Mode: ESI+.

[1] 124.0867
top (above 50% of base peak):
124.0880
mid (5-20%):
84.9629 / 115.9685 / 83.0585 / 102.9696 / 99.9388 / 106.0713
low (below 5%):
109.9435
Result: Tentative composition C6H10N3+. This scan alone may not settle the call. Retention 5.4 min.

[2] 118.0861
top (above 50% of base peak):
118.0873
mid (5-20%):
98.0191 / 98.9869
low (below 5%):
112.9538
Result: Composition C5H12NO2+; not identified further. Retention 5.6 min.

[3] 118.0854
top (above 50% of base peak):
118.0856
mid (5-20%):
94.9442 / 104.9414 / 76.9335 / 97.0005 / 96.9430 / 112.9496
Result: Tentative composition C5H12NO2+. This scan alone may not settle the call. Retention 5.6 min.

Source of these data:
Species named by the depositors: Homo sapiens
Instrument: maXis
Extract: SPE, 100% methanol elution
Material: culture supernatant
Strain: Lactobacillus gasseri EX336960VC01
Medium: tryptic soy broth
Setting: anaerobic
Method: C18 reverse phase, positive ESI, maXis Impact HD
Data set: HMP cultures full set
